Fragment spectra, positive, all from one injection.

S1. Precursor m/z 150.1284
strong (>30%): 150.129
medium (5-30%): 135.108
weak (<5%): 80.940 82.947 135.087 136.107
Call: Ion formula probably C10H16N+. Elutes at 852 s.

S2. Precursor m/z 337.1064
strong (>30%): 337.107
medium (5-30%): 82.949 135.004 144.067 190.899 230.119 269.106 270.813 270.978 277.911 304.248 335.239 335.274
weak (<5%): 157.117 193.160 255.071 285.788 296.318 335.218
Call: Ion formula probably C18H18NaO5+. A better scan would help confirm this. Elutes at 858 s.

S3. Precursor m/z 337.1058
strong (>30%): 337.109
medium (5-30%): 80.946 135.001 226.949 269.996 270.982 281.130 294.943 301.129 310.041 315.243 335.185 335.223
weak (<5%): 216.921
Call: Ion formula probably C18H18NaO5+. A better scan would help confirm this. Elutes at 859 s.

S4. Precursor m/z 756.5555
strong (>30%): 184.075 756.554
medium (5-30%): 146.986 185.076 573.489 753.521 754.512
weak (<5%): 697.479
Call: Ion C42H79NO8P+, likely [M+H]+ of C42H78NO8P; structure open. Class: Glycerophospholipids. Confidence 0.93. Elutes at 837 s.
Annotated peaks: 146.986 = C4H4O4P+; 573.489 = C37H65O4+; 697.479 = C39H70O8P+ (loss of C3H9N); 756.554 = precursor

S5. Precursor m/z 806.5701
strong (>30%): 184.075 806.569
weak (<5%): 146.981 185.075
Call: Ion C46H81NO8P+, likely [M+H]+ of C46H80NO8P; structure open. Class: Glycerophospholipids. Confidence 0.89. Elutes at 871 s.

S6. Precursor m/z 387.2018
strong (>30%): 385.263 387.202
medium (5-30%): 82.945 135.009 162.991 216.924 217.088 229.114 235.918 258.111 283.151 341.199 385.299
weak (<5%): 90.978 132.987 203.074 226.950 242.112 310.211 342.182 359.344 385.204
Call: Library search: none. No formula scored well. Neutral losses: CH3NO to 342.182, CH2O2 to 341.199. Elutes at 822 s.

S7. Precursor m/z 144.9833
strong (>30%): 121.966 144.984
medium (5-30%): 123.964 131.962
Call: Likely inorganic or metal-containing ion. Confidence 0.80. Elutes at 850 s.

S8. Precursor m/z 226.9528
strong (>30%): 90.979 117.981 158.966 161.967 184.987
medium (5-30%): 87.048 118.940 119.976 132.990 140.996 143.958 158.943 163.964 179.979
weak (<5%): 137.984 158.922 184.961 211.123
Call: Likely inorganic or metal-containing ion. A better scan would help confirm this. Confidence 0.78. Elutes at 861 s.

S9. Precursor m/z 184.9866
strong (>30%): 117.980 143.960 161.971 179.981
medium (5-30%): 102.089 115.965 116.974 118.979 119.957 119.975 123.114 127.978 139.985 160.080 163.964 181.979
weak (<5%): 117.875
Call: Likely inorganic or metal-containing ion. Confidence 0.80. Elutes at 839 s.

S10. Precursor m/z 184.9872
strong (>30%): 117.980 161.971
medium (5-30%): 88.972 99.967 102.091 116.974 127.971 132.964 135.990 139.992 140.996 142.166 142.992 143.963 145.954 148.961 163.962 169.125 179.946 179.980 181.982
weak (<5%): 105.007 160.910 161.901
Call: Likely inorganic or metal-containing ion. Confidence 0.80. Elutes at 870 s.

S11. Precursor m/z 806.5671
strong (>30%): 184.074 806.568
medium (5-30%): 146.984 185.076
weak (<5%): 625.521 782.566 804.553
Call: Ion C46H81NO8P+, likely [M+H]+ of C46H80NO8P; structure open. Class: Glycerophospholipids. Confidence 0.90. Elutes at 872 s.
Annotated peaks: 146.984 = C4H4O4P+; 184.074 = C5H15NO4P+; 806.568 = precursor

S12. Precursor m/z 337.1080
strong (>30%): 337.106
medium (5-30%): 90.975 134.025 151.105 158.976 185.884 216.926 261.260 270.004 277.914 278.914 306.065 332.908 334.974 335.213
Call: Ion formula probably C18H18NaO5+. A better scan would help confirm this. Elutes at 864 s.

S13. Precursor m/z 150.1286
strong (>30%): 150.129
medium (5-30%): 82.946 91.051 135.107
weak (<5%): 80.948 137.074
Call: Ion formula probably C10H16N+. A better scan would help confirm this. Elutes at 850 s.

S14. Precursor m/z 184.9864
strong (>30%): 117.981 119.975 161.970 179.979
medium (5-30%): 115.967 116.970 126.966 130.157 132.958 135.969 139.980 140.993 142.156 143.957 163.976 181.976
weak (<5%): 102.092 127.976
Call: Likely inorganic or metal-containing ion. Confidence 0.80. Elutes at 836 s.

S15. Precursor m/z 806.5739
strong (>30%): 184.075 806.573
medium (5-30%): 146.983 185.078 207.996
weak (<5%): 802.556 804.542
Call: Probably PC 38:6, C46H80NO8P, as [M+H]+. Confidence 0.75. Elutes at 855 s.
Annotated peaks: 146.983 = C4H4O4P+; 184.075 = C5H15NO4P+; 806.573 = precursor

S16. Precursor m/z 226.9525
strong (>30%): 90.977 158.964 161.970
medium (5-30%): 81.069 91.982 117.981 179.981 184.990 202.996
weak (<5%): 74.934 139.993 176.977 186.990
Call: Likely inorganic or metal-containing ion. Confidence 0.80. Elutes at 859 s.

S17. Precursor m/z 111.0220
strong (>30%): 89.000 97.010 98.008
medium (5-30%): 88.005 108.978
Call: Ion formula probably C2H8O3P+. A better scan would help confirm this. Much of the strong signal is not assigned to this ion. Elutes at 829 s.

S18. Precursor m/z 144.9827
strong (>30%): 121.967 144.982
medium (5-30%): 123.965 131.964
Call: Likely inorganic or metal-containing ion. Confidence 0.80. Elutes at 848 s.

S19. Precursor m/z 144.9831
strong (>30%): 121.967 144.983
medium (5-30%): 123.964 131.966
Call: Likely inorganic or metal-containing ion. Confidence 0.80. Elutes at 849 s.

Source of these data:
Species: Mus musculus
Mass spectrometer: Bruker impact HD (Q-TOF)
This injection: time: embryonic day 17.5; material: fetal brain
Title: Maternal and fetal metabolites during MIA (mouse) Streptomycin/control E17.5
